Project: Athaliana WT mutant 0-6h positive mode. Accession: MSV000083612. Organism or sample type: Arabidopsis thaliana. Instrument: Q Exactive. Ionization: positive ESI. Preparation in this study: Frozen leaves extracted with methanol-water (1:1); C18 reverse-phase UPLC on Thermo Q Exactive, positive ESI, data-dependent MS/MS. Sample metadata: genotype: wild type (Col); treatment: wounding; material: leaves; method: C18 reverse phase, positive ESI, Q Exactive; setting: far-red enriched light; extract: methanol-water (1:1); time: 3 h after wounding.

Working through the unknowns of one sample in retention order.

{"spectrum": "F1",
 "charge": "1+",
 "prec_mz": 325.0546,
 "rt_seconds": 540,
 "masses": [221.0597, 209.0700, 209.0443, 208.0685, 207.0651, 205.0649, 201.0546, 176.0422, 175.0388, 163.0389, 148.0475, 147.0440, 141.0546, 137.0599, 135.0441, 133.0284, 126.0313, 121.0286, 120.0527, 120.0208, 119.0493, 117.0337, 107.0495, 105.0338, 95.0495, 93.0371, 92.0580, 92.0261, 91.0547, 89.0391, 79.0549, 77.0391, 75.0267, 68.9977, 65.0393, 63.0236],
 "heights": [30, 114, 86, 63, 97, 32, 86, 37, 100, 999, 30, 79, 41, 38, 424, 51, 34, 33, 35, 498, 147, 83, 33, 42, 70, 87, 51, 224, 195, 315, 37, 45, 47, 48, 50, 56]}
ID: C14H13O9+; most likely C14H12O9 as [M+H]+. No structure assigned. Estimated probability 0.75.
Peak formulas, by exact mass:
  209.0443 C10H9O5+ (loss of C4H4O4)
  207.0651 C11H11O4+ (loss of C3H2O5)
  201.0546 C12H9O3+ (loss of C2H4O6)
  175.0388 C10H7O3+ (loss of C4H6O6)
  163.0389 C9H7O3+ (loss of C5H6O6)
  147.0440 C9H7O2+ (loss of C5H6O7)
  141.0546 C7H9O3+ (loss of C7H4O6)
  135.0441 C8H7O2+ (loss of C6H6O7)
  133.0284 C8H5O2+ (loss of C6H8O7)
  120.0208 C7H4O2+•
  119.0493 C8H7O+
  117.0337 C8H5O+
  105.0338 C7H5O+
  95.0495 C6H7O+
  92.0261 C6H4O+•
  91.0547 C7H7+
  89.0391 C7H5+
  77.0391 C6H5+
  68.9977 C3HO2+
  65.0393 C5H5+
  63.0236 C5H3+

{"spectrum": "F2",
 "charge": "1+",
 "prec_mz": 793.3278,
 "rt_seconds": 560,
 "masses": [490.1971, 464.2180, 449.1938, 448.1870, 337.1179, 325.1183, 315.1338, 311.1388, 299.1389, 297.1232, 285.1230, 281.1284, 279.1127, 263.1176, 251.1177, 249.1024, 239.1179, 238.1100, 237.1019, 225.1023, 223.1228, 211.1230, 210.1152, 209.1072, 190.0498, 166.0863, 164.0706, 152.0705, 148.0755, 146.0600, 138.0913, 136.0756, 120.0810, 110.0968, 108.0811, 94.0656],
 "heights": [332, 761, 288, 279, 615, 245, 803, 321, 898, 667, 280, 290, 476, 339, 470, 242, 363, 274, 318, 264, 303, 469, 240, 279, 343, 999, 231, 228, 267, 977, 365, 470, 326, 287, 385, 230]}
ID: [M+H]+ of C40H48N4O13; a weak lead is Bn-NCC-2, C=CC1=C(C)C(Cc2[nH]c(C3c4[nH]c(Cc5[nH]c(C=O)c(C)c5CCOC5OC(CO)C(O)C(O)C5O)c(C)c4C(=O)C3C(=O)O)c(CCC(=O)O)c2C)NC1=O or something close to it. Estimated probability 0.51.
Peak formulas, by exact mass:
  490.1971 C27H28N3O6+
  464.2180 C26H30N3O5+
  449.1938 C22H29N2O8+
  448.1870 C25H26N3O5+
  337.1179 C16H19NO7+•
  325.1183 C18H17N2O4+
  315.1338 C17H19N2O4+
  311.1388 C18H19N2O3+
  299.1389 C17H19N2O3+
  297.1232 C17H17N2O3+
  281.1284 C17H17N2O2+
  279.1127 C17H15N2O2+
  249.1024 C16H13N2O+
  239.1179 C15H15N2O+
  238.1100 C15H14N2O+•
  225.1023 C14H13N2O+
  223.1228 C15H15N2+
  211.1230 C14H15N2+
  210.1152 C14H14N2+•
  209.1072 C14H13N2+
  190.0498 C10H8NO3+
  166.0863 C9H12NO2+
  164.0706 C9H10NO2+
  152.0705 C8H10NO2+
  148.0755 C9H10NO+
  146.0600 C9H8NO+
  138.0913 C8H12NO+
  136.0756 C8H10NO+
  120.0810 C8H10N+
  110.0968 C7H12N+
  108.0811 C7H10N+
  94.0656 C6H8N+
Possible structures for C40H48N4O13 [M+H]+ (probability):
  Bn-NCC-2, C=CC1=C(C)C(Cc2[nH]c(C3c4[nH]c(Cc5[nH]c(C=O)c(C)c5CCOC5OC(CO)C(O)C(O)C5O)c(C)c4C(=O)C3C(=O)O)c(CCC(=O)O)c2C)NC1=O 0.10
  none of these 0.90

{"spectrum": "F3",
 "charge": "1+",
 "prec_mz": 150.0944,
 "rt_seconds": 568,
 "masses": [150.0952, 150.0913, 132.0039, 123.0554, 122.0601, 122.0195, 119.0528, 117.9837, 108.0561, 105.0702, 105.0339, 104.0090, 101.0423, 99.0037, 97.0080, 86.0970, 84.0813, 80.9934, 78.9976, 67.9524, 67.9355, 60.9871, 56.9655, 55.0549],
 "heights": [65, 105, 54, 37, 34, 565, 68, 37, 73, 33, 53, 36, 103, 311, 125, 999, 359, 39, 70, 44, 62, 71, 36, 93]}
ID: Tentative composition C6H16NOS+. This spectrum alone may not be enough to confirm it. Estimated probability 0.84.
Peak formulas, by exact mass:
  150.0952 precursor
  119.0528 C5H11OS+ (loss of CH5N)
  101.0423 C5H9S+ (loss of CH7NO)
  86.0970 C5H12N+ (loss of CH4OS)
  84.0813 C5H10N+ (loss of CH6OS)
  55.0549 C4H7+ (loss of C2H9NOS)

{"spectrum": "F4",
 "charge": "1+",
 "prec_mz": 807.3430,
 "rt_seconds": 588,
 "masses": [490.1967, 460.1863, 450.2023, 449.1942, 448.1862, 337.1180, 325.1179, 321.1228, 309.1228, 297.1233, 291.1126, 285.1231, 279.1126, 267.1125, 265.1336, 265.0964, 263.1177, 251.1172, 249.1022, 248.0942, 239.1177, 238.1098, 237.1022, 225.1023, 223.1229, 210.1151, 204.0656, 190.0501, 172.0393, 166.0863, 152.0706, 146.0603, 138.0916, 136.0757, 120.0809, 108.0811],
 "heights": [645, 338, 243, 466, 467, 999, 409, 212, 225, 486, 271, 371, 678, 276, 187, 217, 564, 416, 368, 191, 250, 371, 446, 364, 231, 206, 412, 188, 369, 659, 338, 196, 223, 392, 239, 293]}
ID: [M+H]+ of C41H50N4O13; a weak lead is C=CC1=C(C)C(Cc2[nH]c(C3c4[nH]c(Cc5[nH]c(C=O)c(C)c5CCOC5OC(CO)C(O)C(O)C5O)c(C)c4C(=O)C3C(=O)OC)c(CCC(=O)O)c2C)NC1=O or something close to it. Estimated probability 0.51.
Peak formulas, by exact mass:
  490.1967 C24H30N2O9+•
  460.1863 C23H28N2O8+•
  450.2023 C25H28N3O5+
  449.1942 C22H29N2O8+
  448.1862 C22H28N2O8+•
  337.1180 C16H19NO7+•
  325.1179 C15H19NO7+•
  321.1228 C16H19NO6+•
  309.1228 C15H19NO6+•
  297.1233 C17H17N2O3+
  265.1336 C17H17N2O+
  265.0964 C13H15NO5+•
  263.1177 C17H15N2O+
  249.1022 C16H13N2O+
  239.1177 C15H15N2O+
  237.1022 C15H13N2O+
  225.1023 C14H13N2O+
  223.1229 C15H15N2+
  210.1151 C14H14N2+•
  204.0656 C11H10NO3+
  190.0501 C10H8NO3+
  172.0393 C10H6NO2+
  166.0863 C9H12NO2+
  152.0706 C8H10NO2+
  146.0603 C9H8NO+
  138.0916 C8H12NO+
  136.0757 C8H10NO+
  120.0809 C8H10N+
  108.0811 C7H10N+
Possible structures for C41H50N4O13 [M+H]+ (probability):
  C=CC1=C(C)C(Cc2[nH]c(C3c4[nH]c(Cc5[nH]c(C=O)c(C)c5CCOC5OC(CO)C(O)C(O)C5O)c(C)c4C(=O)C3C(=O)OC)c(CCC(=O)O)c2C)NC1=O 0.16
  none of these 0.84

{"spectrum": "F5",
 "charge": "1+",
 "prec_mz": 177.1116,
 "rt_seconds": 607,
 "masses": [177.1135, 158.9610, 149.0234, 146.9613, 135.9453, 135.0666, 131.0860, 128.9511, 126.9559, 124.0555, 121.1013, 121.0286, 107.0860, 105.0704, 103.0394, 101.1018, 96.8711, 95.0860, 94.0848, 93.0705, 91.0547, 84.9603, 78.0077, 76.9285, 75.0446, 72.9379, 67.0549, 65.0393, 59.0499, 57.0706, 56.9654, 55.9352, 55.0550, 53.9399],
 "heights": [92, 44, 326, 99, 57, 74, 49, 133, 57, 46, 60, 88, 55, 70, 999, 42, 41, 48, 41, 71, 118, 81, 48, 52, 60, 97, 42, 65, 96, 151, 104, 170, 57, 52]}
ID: C8H17O4+; most likely C8H16O4 as [M+H]+. No structure assigned. Estimated probability 0.86.
Peak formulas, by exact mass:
  177.1135 precursor
  135.0666 C5H11O4+ (loss of C3H6)
  105.0704 C8H9+ (loss of H8O4)
  103.0394 C4H7O3+ (loss of C4H10O)
  95.0860 C7H11+ (loss of CH6O4)
  93.0705 C7H9+ (loss of CH8O4)
  91.0547 C7H7+ (loss of CH10O4)
  75.0446 C3H7O2+ (loss of C5H10O2)
  67.0549 C5H7+ (loss of C3H10O4)
  65.0393 C5H5+ (loss of C3H12O4)
  59.0499 C3H7O+ (loss of C5H10O3)
  57.0706 C4H9+ (loss of C4H8O4)
  55.0550 C4H7+ (loss of C4H10O4)
Possible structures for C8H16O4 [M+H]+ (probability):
  (2-butoxyethoxy)acetic acid, CCCCOCCOCC(=O)O 0.20
  2,2,2-triethoxyacetaldehyde, CCOC(C=O)(OCC)OCC 0.06
  none of these 0.74

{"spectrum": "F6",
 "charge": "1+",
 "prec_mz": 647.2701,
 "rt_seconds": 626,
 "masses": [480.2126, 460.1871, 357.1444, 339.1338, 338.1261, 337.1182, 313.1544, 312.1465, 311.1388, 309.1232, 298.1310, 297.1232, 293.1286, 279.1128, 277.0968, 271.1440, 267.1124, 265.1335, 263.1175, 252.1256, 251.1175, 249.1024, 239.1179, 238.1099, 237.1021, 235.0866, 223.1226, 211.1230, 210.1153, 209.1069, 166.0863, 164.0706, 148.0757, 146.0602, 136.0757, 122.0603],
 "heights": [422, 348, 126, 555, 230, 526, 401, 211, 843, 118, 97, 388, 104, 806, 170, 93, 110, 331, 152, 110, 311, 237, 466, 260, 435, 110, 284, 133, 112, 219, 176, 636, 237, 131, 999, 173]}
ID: C34H39N4O9+; most likely C34H38N4O9 as [M+H]+. No structure assigned. Estimated probability 0.78.
Peak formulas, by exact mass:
  460.1871 C26H26N3O5+ (loss of C8H13NO4)
  357.1444 C19H21N2O5+
  339.1338 C19H19N2O4+
  338.1261 C19H18N2O4+•
  337.1182 C19H17N2O4+
  311.1388 C18H19N2O3+
  309.1232 C18H17N2O3+
  297.1232 C17H17N2O3+
  293.1286 C18H17N2O2+
  279.1128 C17H15N2O2+
  271.1440 C16H19N2O2+
  265.1335 C17H17N2O+
  252.1256 C16H16N2O+•
  249.1024 C16H13N2O+
  239.1179 C15H15N2O+
  238.1099 C15H14N2O+•
  237.1021 C15H13N2O+
  235.0866 C15H11N2O+
  211.1230 C14H15N2+
  210.1153 C14H14N2+•
  166.0863 C9H12NO2+
  164.0706 C9H10NO2+
  148.0757 C9H10NO+
  146.0602 C9H8NO+
  136.0757 C8H10NO+
  122.0603 C7H8NO+

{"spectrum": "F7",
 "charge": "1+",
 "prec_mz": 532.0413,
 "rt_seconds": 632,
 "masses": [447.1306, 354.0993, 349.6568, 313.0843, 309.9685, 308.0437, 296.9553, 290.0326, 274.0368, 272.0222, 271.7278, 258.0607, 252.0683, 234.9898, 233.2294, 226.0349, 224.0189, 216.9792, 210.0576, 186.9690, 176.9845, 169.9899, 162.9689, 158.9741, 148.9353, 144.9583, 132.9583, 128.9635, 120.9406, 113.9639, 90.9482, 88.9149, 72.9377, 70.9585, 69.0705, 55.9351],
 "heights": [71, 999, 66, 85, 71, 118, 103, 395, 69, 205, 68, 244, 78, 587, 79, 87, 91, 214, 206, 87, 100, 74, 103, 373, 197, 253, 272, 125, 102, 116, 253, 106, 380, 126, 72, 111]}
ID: By mass alone: 69.0705 C5H9+.

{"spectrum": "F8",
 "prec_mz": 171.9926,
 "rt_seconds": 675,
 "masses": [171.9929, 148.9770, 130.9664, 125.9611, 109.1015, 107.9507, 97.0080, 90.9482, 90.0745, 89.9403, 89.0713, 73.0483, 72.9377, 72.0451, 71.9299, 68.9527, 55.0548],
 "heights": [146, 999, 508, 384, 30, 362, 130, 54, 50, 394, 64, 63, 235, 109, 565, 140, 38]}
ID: Reads as inorganic or metal-containing ion. Estimated probability 0.80.

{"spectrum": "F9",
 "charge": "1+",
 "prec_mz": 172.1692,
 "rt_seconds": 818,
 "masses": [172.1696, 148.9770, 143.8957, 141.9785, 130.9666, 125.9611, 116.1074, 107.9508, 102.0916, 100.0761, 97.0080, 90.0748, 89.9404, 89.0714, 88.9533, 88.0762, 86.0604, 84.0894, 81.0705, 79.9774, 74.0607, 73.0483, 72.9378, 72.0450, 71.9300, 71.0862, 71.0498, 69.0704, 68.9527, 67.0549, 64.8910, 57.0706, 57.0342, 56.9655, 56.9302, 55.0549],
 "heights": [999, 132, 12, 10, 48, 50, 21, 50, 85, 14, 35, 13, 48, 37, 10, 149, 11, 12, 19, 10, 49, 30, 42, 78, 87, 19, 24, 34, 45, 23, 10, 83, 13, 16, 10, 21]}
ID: C10H22NO+; most likely C10H21NO as [M+H]+. No structure assigned.

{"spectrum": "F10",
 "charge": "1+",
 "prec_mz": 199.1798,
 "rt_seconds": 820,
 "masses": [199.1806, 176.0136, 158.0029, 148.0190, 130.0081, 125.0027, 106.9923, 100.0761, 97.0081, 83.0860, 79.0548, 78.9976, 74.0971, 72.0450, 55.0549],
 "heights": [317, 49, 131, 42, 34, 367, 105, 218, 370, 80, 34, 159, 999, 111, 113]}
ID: C11H23N2O+; most likely C11H22N2O as [M+H]+. No structure assigned. Estimated probability 0.77.
Peak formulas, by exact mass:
  199.1806 precursor
  100.0761 C5H10NO+ (loss of C6H13N)
  83.0860 C6H11+ (loss of C5H12N2O)
  74.0971 C4H12N+ (loss of C7H11NO)
  72.0450 C3H6NO+ (loss of C8H17N)
  55.0549 C4H7+ (loss of C7H16N2O)
Possible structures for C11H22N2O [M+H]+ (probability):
  3-cyclohexyl-1,1-diethylurea, CCN(CC)C(=O)NC1CCCCC1 0.52
  none of these 0.48

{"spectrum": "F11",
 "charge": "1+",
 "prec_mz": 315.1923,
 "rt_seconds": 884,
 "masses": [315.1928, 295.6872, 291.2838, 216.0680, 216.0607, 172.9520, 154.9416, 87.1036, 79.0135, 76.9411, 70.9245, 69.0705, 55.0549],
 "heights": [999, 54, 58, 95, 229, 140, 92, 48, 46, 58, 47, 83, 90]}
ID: Composition C18H28NaO3+; not identified further. This ion alone may not settle the call.

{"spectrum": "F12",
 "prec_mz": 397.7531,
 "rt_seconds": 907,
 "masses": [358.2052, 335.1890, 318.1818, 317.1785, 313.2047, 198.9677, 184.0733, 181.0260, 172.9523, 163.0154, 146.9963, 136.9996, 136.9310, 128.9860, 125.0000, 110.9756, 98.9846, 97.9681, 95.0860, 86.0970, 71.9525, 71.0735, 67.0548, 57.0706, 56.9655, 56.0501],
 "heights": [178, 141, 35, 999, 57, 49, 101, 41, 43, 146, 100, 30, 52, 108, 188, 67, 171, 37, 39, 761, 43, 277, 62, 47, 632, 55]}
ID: By mass alone: 86.0970 C5H12N+, 67.0548 C5H7+, 56.0501 C3H6N+.

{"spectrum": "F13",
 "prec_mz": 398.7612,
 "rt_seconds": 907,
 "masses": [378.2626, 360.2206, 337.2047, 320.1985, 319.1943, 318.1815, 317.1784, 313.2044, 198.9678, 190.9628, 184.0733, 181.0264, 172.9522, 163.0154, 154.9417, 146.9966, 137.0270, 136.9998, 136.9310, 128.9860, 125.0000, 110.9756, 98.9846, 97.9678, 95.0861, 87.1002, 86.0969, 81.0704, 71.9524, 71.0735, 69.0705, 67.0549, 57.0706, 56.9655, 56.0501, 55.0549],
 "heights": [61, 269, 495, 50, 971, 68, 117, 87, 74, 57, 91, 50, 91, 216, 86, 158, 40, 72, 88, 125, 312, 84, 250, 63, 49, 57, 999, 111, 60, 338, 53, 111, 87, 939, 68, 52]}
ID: By mass alone: 86.0969 C5H12N+, 81.0704 C6H9+, 69.0705 C5H9+, 67.0549 C5H7+, 57.0706 C4H9+, 56.0501 C3H6N+, 55.0549 C4H7+.

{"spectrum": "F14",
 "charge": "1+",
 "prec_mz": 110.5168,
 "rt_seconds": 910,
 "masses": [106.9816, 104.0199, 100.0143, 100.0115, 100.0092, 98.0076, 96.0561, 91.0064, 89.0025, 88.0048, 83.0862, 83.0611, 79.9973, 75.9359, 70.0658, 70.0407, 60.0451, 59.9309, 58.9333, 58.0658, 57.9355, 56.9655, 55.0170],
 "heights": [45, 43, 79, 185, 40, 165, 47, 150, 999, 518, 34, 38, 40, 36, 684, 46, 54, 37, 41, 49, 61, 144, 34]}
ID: No annotation.

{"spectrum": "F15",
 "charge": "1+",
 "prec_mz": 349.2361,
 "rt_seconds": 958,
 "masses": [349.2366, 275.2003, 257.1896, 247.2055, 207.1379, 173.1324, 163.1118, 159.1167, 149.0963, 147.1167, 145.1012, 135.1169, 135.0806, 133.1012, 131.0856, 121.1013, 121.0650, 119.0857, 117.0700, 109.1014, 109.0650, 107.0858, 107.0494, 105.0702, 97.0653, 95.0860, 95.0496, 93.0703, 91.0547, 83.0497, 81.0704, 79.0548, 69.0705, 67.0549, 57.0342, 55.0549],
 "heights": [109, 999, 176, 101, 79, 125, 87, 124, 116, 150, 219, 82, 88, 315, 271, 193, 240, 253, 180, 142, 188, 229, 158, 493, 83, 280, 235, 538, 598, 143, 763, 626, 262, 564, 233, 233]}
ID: Composition C21H33O4+; not identified further. Estimated probability 1.00.
Peak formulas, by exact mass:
  349.2366 precursor
  247.2055 C17H27O+ (loss of C4H6O3)
  207.1379 C13H19O2+ (loss of C8H14O2)
  173.1324 C13H17+ (loss of C8H16O4)
  163.1118 C11H15O+ (loss of C10H18O3)
  159.1167 C12H15+ (loss of C9H18O4)
  149.0963 C10H13O+
  147.1167 C11H15+
  145.1012 C11H13+
  135.1169 C10H15+
  135.0806 C9H11O+
  133.1012 C10H13+
  131.0856 C10H11+
  121.1013 C9H13+
  121.0650 C8H9O+
  119.0857 C9H11+
  117.0700 C9H9+
  109.1014 C8H13+
  109.0650 C7H9O+
  107.0858 C8H11+
  107.0494 C7H7O+
  105.0702 C8H9+
  97.0653 C6H9O+
  95.0860 C7H11+
  95.0496 C6H7O+
  93.0703 C7H9+
  91.0547 C7H7+
  83.0497 C5H7O+
  81.0704 C6H9+
  79.0548 C6H7+
  69.0705 C5H9+
  67.0549 C5H7+
  57.0342 C3H5O+
  55.0549 C4H7+
Possible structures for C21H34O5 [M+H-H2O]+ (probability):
  CCC=CCC1C(=O)C=CC1CCCCCCCC(=O)OCC(O)CO 0.21
  none of these 0.79

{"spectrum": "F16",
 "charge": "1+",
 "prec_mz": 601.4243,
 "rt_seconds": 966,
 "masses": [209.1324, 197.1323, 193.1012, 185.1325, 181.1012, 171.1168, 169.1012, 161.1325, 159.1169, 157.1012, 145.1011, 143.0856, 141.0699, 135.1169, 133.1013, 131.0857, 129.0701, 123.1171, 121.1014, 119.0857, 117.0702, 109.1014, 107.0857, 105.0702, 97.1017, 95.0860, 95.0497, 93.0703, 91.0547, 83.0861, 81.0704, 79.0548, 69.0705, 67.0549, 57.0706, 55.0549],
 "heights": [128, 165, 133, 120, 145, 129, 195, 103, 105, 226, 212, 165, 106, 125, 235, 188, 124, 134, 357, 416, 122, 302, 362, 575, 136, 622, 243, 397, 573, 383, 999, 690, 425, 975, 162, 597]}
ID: Composition C40H57O4+; not identified further. A better scan would help confirm this. Estimated probability 0.91.
Peak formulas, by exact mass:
  209.1324 C16H17+
  197.1323 C15H17+
  193.1012 C15H13+
  185.1325 C14H17+
  181.1012 C14H13+
  171.1168 C13H15+
  169.1012 C13H13+
  161.1325 C12H17+
  159.1169 C12H15+
  157.1012 C12H13+
  145.1011 C11H13+
  143.0856 C11H11+
  141.0699 C11H9+
  135.1169 C10H15+
  133.1013 C10H13+
  131.0857 C10H11+
  129.0701 C10H9+
  123.1171 C9H15+
  121.1014 C9H13+
  119.0857 C9H11+
  117.0702 C9H9+
  109.1014 C8H13+
  107.0857 C8H11+
  105.0702 C8H9+
  97.1017 C7H13+
  95.0860 C7H11+
  95.0497 C6H7O+
  93.0703 C7H9+
  91.0547 C7H7+
  83.0861 C6H11+
  81.0704 C6H9+
  79.0548 C6H7+
  69.0705 C5H9+
  67.0549 C5H7+
  57.0706 C4H9+
  55.0549 C4H7+
